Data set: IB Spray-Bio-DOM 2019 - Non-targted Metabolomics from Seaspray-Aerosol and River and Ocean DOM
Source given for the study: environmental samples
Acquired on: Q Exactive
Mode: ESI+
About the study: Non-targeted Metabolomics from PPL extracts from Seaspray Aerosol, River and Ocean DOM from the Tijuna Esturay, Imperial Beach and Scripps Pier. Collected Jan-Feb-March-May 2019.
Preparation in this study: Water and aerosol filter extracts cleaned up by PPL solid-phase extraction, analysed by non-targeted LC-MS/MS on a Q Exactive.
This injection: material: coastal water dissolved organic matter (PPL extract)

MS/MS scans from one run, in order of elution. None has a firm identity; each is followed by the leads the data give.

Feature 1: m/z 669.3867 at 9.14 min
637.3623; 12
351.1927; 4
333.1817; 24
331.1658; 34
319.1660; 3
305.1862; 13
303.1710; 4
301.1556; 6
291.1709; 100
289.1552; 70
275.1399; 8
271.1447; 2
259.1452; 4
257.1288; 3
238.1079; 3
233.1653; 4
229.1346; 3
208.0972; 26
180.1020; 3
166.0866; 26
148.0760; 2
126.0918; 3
Fragments with one fitting formula: 166.0866 C9H12NO2+. Formula candidates: C36H53N4O8+ 0.16. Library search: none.

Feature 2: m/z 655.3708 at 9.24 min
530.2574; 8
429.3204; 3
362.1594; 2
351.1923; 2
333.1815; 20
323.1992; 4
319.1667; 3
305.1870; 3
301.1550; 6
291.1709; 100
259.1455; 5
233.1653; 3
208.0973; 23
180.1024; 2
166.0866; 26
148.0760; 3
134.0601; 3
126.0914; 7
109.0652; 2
Best ion formula, uncertain: C35H51N4O8+. Confidence 0.66.
Assigned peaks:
- 126.0914 C7H12NO+
- 166.0866 C9H12NO2+
- 208.0973 C11H14NO3+
- 259.1455 C15H19N2O2+
- 291.1709 C16H23N2O3+
- 301.1550 C17H21N2O3+
- 333.1815 C18H25N2O4+

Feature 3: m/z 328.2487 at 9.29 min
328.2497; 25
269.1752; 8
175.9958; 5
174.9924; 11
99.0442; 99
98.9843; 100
Ion formula C18H34NO4+; adduct and structure open.

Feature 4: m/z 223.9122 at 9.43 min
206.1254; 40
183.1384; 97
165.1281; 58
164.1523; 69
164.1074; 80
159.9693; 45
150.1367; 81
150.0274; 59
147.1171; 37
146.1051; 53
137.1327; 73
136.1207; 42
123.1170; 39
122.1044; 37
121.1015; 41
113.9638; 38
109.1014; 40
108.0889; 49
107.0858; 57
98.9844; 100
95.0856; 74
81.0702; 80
No confident formula. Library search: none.

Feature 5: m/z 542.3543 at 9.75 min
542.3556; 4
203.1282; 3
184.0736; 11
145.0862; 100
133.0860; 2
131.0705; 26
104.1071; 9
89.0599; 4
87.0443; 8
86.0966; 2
Ion C25H52NO11+, likely [M+NH4]+ of C25H48O11; structure open. This scan alone may not settle the call. Confidence 0.89.
Assigned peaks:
- 87.0443 C4H7O2+
- 89.0599 C4H9O2+
- 131.0705 C6H11O3+
- 145.0862 C7H13O3+
- 184.0736 C9H12O4+•
- 542.3556 C25H52NO11+ (precursor)

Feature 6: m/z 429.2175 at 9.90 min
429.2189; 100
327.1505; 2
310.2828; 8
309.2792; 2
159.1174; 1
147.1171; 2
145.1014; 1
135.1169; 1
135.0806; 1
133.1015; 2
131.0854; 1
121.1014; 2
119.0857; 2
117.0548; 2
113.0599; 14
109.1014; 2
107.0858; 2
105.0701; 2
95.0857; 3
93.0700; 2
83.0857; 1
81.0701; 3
Fragments with one fitting formula: 159.1174 C12H15+, 147.1171 C11H15+, 145.1014 C11H13+, 135.1169 C10H15+, 135.0806 C9H11O+, 131.0854 C10H11+, 121.1014 C9H13+, 119.0857 C9H11+, 117.0548 C5H9O3+, 113.0599 C6H9O2+, 109.1014 C8H13+, 107.0858 C8H11+, 105.0701 C8H9+, 95.0857 C7H11+, 93.0700 C7H9+, 83.0857 C6H11+, 81.0701 C6H9+. No confident formula. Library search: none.

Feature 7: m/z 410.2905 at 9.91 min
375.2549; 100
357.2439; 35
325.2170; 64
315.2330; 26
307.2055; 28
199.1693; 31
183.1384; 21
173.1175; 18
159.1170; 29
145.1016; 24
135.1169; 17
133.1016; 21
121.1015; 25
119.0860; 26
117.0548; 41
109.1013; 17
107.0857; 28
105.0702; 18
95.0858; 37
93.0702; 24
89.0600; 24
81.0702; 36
Ion C23H40NO5+, likely [M+NH4]+ of C23H36O5; structure open. Confidence 0.94.
Assigned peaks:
- 81.0702 C6H9+
- 93.0702 C7H9+
- 95.0858 C7H11+
- 105.0702 C8H9+
- 107.0857 C8H11+
- 109.1013 C8H13+
- 117.0548 C5H9O3+
- 119.0860 C9H11+
- 121.1015 C9H13+
- 135.1169 C10H15+
- 145.1016 C11H13+
- 159.1170 C12H15+
- 173.1175 C9H17O3+
- 183.1384 C11H19O2+
- 199.1693 C12H23O2+
- 307.2055 C22H27O+
- 315.2330 C21H31O2+ loss of C2H9NO3
- 325.2170 C22H29O2+ loss of CH11NO3
- 357.2439 C23H33O3+ loss of 2 H2O + NH3

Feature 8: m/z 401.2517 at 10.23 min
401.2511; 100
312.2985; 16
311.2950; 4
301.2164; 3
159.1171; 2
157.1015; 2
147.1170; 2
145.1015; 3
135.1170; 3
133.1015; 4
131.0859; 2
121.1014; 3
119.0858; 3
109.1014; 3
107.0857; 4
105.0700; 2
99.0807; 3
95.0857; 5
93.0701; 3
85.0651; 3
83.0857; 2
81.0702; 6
Ion C19H38NaO7+, likely [M+Na]+ of C19H38O7; structure open. Another ion of the same compound would help confirm this. Confidence 0.92.
Assigned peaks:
- 81.0702 C6H9+
- 83.0857 C6H11+
- 85.0651 C5H9O+
- 93.0701 C7H9+
- 95.0857 C7H11+
- 99.0807 C6H11O+
- 105.0700 C8H9+
- 107.0857 C8H11+
- 109.1014 C8H13+
- 119.0858 C9H11+
- 121.1014 C9H13+
- 131.0859 C10H11+
- 135.1170 C10H15+
- 145.1015 C11H13+
- 147.1170 C11H15+
- 157.1015 C12H13+
- 159.1171 C12H15+
- 401.2511 C19H38NaO7+ (precursor)

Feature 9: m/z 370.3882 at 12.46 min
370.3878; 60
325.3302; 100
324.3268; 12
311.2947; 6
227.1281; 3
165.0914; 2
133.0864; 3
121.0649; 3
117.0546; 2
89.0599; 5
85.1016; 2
Ion formula C23H49N2O+; adduct and structure open. The selected precursor is its M+1 isotope peak.

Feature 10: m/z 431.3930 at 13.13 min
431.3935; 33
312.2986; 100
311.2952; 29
Best ion formula, uncertain: C25H52NO4+. The selected precursor is its M+1 isotope peak.

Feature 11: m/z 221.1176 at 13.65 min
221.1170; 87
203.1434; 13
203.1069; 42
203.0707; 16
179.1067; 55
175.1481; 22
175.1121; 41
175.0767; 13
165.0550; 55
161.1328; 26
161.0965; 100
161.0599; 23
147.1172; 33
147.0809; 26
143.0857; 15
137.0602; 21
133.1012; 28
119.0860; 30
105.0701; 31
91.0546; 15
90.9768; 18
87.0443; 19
Ion formula C13H17O3+; adduct and structure open. This scan alone may not settle the call. Confidence 0.98.
Assigned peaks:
- 87.0443 C4H7O2+
- 91.0546 C7H7+
- 105.0701 C8H9+
- 119.0860 C9H11+
- 137.0602 C8H9O2+ loss of C5H8O
- 143.0857 C11H11+ loss of C2H6O3
- 147.0809 C10H11O+ loss of C3H6O2
- 147.1172 C11H15+ loss of C2H2O3
- 161.0599 C10H9O2+ loss of C3H8O
- 161.0965 C11H13O+ loss of C2H4O2
- 165.0550 C9H9O3+ loss of C4H8
- 175.1121 C12H15O+ loss of CH2O2
- 179.1067 C11H15O2+ loss of C2H2O
- 203.1069 C13H15O2+ loss of H2O
- 221.1170 C13H17O3+ (precursor)
